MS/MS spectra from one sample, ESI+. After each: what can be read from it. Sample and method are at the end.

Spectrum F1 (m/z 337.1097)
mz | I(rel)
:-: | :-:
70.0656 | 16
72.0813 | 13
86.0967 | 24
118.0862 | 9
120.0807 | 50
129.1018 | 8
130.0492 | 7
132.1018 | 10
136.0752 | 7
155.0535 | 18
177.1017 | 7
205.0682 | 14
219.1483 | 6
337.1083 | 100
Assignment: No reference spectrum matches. No formula scored well. Losses from the precursor: C5H8O4 to 205.0682. Small ions: 132.1018 C6H14NO2+, 130.0492 C5H8NO3+, 120.0807 C8H10N+, 118.0862 C5H12NO2+, 86.0967 C5H12N+, 72.0813 C4H10N+, 70.0656 C4H8N+. Often a marker: 120.0807 (phenylalanine immonium), 86.0967 (leucine or isoleucine immonium), 70.0656 (proline immonium); isomers are possible. Observed at 101 s.

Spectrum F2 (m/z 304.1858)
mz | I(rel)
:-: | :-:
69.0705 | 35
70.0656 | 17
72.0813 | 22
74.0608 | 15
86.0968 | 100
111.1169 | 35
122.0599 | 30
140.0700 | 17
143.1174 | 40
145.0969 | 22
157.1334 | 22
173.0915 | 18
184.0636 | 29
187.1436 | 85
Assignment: Fragments: 187.1436 C9H19N2O2+, 86.0968 C5H12N+. Ion formula probably C13H26N3O5+. (p = 0.53). Observed at 100 s.
Structure candidates for C13H25N3O5 [M+H]+, most likely first: 15% Thr-Ala-Ile, CCC(C)C(NC(=O)C(C)NC(=O)C(N)C(C)O)C(=O)O; 5% Leu-Thr-Ala, CC(C)CC(N)C(=O)NC(C(=O)NC(C)C(=O)O)C(C)O; 5% Ile-Thr-Ala, CCC(C)C(N)C(=O)NC(C(=O)NC(C)C(=O)O)C(C)O; 4% Thr-Ile-Ala, CCC(C)C(NC(=O)C(N)C(C)O)C(=O)NC(C)C(=O)O; 4% Leu-Ala-Thr, CC(C)CC(N)C(=O)NC(C)C(=O)NC(C(=O)O)C(C)O; 67% not listed

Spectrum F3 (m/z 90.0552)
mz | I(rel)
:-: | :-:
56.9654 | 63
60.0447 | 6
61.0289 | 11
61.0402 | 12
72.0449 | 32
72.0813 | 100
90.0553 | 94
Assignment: Peaks explained: 72.0449 C3H6NO+, 61.0289 C2H5O2+, 60.0447 C2H6NO+. Likely formula C3H7NO2 ([M+H]+, ion C3H8NO2+). Observed at 99 s.

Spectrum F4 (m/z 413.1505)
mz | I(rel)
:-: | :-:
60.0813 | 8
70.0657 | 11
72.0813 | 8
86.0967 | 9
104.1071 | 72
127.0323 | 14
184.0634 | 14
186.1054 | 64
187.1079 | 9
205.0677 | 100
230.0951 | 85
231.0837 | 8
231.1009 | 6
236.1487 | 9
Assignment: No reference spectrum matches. No formula scored well. Small ions: 104.1071 C5H14NO+, 86.0967 C5H12N+, 72.0813 C4H10N+, 70.0657 C4H8N+, 60.0813 C3H10N+. Often a marker: 104.1071 (choline); isomers are possible. Observed at 103 s.

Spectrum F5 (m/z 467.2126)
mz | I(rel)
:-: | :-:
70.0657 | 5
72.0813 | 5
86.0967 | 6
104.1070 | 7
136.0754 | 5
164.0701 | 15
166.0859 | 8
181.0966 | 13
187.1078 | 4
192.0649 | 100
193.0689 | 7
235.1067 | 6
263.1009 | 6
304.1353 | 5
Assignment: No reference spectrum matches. No formula scored well. Small ions: 136.0754 C8H10NO+, 104.1070 C5H14NO+, 86.0967 C5H12N+. Observed at 99 s.

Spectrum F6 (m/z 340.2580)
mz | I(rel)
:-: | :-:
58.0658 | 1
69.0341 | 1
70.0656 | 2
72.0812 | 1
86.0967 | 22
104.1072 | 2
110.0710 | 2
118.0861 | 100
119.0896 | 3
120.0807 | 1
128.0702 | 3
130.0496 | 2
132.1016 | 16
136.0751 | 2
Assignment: Main product ions: 132.1016 C6H14NO2+, 118.0861 C5H12NO2+, 86.0967 C5H12N+. Ion formula probably C18H34N3O3+. (p = 0.58). Observed at 99 s.

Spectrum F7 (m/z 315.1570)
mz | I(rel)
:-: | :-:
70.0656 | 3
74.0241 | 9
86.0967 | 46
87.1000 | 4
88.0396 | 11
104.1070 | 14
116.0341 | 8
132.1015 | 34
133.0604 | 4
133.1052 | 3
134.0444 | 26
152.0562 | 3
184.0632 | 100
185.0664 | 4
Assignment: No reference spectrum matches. No formula scored well. Small ions: 132.1015 C6H14NO2+, 104.1070 C5H14NO+, 88.0396 C3H6NO2+, 86.0967 C5H12N+, 74.0241 C2H4NO2+. Often a marker: 86.0967 (leucine or isoleucine immonium); isomers are possible. Observed at 95 s.

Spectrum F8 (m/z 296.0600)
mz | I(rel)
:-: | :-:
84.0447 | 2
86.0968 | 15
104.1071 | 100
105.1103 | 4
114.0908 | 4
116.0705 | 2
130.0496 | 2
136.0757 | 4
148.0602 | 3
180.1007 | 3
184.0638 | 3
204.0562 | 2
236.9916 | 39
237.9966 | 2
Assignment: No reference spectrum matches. No formula scored well. Small ions: 86.0968 C5H12N+. Often a marker: 86.0968 (leucine or isoleucine immonium); isomers are possible. Observed at 94 s.

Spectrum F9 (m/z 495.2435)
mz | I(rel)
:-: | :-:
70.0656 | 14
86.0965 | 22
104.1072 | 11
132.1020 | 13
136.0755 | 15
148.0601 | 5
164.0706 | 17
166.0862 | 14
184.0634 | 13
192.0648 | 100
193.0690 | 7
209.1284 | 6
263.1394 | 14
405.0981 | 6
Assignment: Assigned ions: 192.0648 C10H10NO3+, 86.0965 C5H12N+. [M+H]+ of C23H34N4O8; best candidate, uncertain: Ustiloxin D, CCC1(C)Oc2cc(ccc2O)C(O)C(NC)C(O)=NC(C(C)C)C(O)=NC1C(=O)NCC(=O)O. (p = 0.65). Observed at 101 s.
Structure candidates for C23H34N4O8 [M+H]+, most likely first: 65% Ustiloxin D, CCC1(C)Oc2cc(ccc2O)C(O)C(NC)C(O)=NC(C(C)C)C(O)=NC1C(=O)NCC(=O)O; 35% not listed

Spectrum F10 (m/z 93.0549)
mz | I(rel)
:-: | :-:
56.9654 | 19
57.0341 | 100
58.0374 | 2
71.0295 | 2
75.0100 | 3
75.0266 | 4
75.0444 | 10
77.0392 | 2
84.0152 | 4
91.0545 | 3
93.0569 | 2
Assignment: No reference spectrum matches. No formula scored well. Losses from the precursor: H2O to 75.0444, 2 H2O to 57.0341. Small ions: 75.0444 C3H7O2+. Observed at 96 s.

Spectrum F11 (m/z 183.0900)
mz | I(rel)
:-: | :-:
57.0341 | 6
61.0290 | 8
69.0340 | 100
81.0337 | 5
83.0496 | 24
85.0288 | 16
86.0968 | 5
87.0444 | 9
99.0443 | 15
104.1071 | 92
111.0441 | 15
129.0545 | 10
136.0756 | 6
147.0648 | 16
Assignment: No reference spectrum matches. No formula scored well. Small ions: 136.0756 C8H10NO+, 129.0545 C6H9O3+, 111.0441 C6H7O2+, 104.1071 C5H14NO+, 61.0290 C2H5O2+. Often a marker: 104.1071 (choline); isomers are possible. Observed at 102 s.

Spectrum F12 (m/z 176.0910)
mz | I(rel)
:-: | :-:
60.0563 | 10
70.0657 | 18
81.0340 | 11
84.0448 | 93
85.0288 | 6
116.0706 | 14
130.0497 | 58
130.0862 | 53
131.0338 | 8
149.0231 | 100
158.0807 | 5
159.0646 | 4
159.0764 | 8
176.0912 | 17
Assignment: Assigned ions: 130.0862 C6H12NO2+, 130.0497 C5H8NO3+, 84.0448 C4H6NO+, 70.0657 C4H8N+. Composition C7H14NO4+; not identified further. (p = 1.00). Observed at 98 s.

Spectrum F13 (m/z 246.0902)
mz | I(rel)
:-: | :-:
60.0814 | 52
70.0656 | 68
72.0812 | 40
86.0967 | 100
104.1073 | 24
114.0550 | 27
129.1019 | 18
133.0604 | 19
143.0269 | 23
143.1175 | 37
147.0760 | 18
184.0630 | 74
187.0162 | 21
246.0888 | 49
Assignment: Fragment formulas: 86.0967 C5H12N+, 70.0656 C4H8N+. Ion formula probably C9H16N3O3S+. (p = 0.51). Observed at 95 s.

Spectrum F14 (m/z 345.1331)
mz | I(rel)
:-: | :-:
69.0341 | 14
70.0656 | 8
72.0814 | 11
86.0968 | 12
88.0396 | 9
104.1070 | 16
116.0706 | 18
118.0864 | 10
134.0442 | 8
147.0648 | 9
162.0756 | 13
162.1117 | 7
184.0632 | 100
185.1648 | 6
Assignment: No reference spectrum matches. No formula scored well. Small ions: 118.0864 C5H12NO2+, 116.0706 C5H10NO2+, 104.1070 C5H14NO+, 88.0396 C3H6NO2+, 86.0968 C5H12N+, 72.0814 C4H10N+, 70.0656 C4H8N+, 69.0341 C4H5O+. Often a marker: 104.1070 (choline); isomers are possible. Observed at 93 s.

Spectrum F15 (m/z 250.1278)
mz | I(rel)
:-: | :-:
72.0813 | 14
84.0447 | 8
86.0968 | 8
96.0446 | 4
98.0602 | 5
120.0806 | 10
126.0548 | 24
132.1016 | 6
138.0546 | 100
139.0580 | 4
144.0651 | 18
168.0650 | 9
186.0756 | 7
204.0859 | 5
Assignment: Assigned ions: 138.0546 C7H8NO2+, 126.0548 C6H8NO2+. [M+H]+ of C10H19NO6; best candidate, uncertain: CCOC1OC(CO)C(O)C(O)C1NC(C)=O. (p = 0.64). Observed at 98 s.
Structure candidates for C10H19NO6 [M+H]+, most likely first: 64% CCOC1OC(CO)C(O)C(O)C1NC(C)=O; 36% not listed

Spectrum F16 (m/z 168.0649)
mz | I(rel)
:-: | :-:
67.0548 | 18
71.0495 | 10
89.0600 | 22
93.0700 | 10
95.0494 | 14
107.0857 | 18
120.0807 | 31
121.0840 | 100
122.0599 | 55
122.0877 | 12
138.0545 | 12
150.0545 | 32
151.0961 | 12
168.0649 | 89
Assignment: Likely formula C8H9NO3 ([M+H]+, ion C8H10NO3+). Observed at 102 s.

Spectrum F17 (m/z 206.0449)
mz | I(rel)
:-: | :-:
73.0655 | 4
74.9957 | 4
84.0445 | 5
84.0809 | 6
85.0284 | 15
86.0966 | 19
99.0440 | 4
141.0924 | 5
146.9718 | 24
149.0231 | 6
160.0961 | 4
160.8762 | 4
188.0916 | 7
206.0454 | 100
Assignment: [M+Na]+ of C5H13NO4S; best candidate, uncertain: choline sulfate, C[N+](C)(C)CCOS(=O)(=O)[O-]. This scan alone may not settle the call. (p = 0.70). Observed at 102 s.
Structure candidates for C5H13NO4S [M+Na]+, most likely first: 70% choline sulfate, C[N+](C)(C)CCOS(=O)(=O)[O-]; 30% not listed

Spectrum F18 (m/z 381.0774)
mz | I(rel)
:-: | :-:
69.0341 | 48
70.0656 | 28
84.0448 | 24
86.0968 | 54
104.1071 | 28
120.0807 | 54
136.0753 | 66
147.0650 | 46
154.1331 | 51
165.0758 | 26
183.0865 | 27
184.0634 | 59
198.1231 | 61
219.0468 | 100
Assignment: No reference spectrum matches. No formula scored well. Small ions: 165.0758 C6H13O5+, 154.1331 C8H16N3+, 120.0807 C8H10N+, 104.1071 C5H14NO+, 86.0968 C5H12N+, 84.0448 C4H6NO+, 70.0656 C4H8N+, 69.0341 C4H5O+. Often a marker: 120.0807 (phenylalanine immonium), 104.1071 (choline), 86.0968 (leucine or isoleucine immonium); isomers are possible. Observed at 96 s.

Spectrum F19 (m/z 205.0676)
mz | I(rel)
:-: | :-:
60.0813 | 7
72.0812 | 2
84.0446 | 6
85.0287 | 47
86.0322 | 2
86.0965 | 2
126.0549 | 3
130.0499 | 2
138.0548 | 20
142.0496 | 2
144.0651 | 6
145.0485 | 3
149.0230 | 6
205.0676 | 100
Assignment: Fragments: 145.0485 C6H9O4+, 85.0287 C4H5O2+. Likely Mannitol, OCC(O)C(O)C(O)C(O)CO or a close isomer (C6H14O6, [M+Na]+). (p = 0.80). Observed at 97 s.
Structure candidates for C6H14O6 [M+Na]+, most likely first: 80% Mannitol, OCC(O)C(O)C(O)C(O)CO; 20% not listed

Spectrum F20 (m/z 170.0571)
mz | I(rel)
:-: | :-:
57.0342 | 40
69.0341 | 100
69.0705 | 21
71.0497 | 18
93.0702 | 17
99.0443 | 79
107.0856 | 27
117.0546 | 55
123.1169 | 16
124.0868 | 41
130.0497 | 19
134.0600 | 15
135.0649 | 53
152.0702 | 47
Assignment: Ion formula probably C6H13KNO2+. This ion alone may not settle the call. Observed at 102 s.

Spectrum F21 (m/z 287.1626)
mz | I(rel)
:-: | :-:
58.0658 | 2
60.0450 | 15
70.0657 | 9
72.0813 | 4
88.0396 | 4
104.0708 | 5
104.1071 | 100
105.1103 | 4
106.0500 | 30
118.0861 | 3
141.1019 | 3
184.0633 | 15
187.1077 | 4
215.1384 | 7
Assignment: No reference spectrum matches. No formula scored well. Small ions: 104.1071 C5H14NO+, 70.0657 C4H8N+, 60.0450 C2H6NO+. Often a marker: 104.1071 (choline); isomers are possible. Observed at 92 s.

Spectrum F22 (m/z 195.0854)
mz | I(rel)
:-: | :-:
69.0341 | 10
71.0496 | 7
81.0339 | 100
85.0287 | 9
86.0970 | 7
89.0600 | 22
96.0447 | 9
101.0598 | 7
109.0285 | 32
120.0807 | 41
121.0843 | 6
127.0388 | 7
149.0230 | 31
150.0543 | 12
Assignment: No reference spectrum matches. No formula scored well. Small ions: 101.0598 C5H9O2+, 96.0447 C5H6NO+, 89.0600 C4H9O2+, 81.0339 C5H5O+, 71.0496 C4H7O+, 69.0341 C4H5O+. Often a marker: 89.0600 (polyethylene glycol unit); isomers are possible. Observed at 100 s.

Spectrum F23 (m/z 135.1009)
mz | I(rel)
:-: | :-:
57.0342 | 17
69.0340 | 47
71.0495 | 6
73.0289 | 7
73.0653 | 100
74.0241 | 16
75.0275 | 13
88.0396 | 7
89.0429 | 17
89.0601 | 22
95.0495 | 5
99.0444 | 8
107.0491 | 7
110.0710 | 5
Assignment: Likely 2-(2-Ethoxyethoxy)ethanol, CCOCCOCCO (C6H14O3, [M+H]+). This scan alone may not settle the call. (p = 0.73). Observed at 94 s.
Structure candidates for C6H14O3 [M+H]+, most likely first: 73% 2-(2-Ethoxyethoxy)ethanol, CCOCCOCCO; 27% not listed

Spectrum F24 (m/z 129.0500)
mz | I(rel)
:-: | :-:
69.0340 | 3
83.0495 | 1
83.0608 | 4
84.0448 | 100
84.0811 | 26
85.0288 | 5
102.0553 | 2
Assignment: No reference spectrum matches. No formula scored well. Observed at 93 s.

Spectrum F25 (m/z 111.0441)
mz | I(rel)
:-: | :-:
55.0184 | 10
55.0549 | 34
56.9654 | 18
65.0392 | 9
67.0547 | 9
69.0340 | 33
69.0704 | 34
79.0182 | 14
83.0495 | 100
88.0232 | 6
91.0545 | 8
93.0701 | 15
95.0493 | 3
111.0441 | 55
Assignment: Fragment formulas: 83.0495 C5H7O+, 69.0340 C4H5O+, 55.0549 C4H7+. Likely formula C6H6O2 ([M+H]+, ion C6H7O2+). (p = 0.75). Observed at 102 s.

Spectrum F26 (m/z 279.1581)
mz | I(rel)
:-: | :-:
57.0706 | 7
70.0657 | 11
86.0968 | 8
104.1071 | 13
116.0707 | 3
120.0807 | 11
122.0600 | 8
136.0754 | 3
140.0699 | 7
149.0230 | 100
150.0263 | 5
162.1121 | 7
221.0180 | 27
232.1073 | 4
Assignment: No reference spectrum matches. No formula scored well. Small ions: 120.0807 C8H10N+, 104.1071 C5H14NO+, 86.0968 C5H12N+, 70.0657 C4H8N+. Observed at 98 s.

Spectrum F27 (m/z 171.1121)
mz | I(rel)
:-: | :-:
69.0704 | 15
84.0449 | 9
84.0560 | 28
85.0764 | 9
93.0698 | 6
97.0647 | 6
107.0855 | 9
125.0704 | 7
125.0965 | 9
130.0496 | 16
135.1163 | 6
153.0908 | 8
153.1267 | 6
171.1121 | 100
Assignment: Main product ions: 84.0449 C4H6NO+, 69.0704 C5H9+. Ion formula probably C8H15N2O2+. (p = 0.86). Observed at 100 s.

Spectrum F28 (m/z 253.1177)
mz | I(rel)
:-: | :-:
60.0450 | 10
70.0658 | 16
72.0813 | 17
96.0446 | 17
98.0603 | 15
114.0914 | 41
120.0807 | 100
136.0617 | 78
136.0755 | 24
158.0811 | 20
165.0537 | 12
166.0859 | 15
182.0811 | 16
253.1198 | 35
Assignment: Tentatively Ser-phe, NC(CO)C(=O)NC(Cc1ccccc1)C(=O)O or a related isomer (C12H16N2O4, [M+H]+). (p = 0.51). Observed at 100 s.

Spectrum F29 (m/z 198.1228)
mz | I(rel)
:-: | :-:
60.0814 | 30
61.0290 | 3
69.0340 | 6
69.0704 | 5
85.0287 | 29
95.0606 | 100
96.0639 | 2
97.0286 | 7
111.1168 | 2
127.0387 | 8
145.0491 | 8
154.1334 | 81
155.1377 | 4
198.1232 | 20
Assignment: Peaks explained: 154.1334 C8H16N3+, 95.0606 C5H7N2+. Likely Hercynine, C[N+](C)(C)C(Cc1cnc[nH]1)C(=O)[O-] (C9H15N3O2, [M+H]+). (p = 0.74). Observed at 102 s.
Structure candidates for C9H15N3O2 [M+H]+, most likely first: 74% Hercynine, C[N+](C)(C)C(Cc1cnc[nH]1)C(=O)[O-]; 26% not listed

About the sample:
Organisms in the study include: Bacteria, Fungi
Mass spectrometer: Q Exactive Plus
Setting: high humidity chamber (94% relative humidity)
Material: building material coupon swab
Dataset: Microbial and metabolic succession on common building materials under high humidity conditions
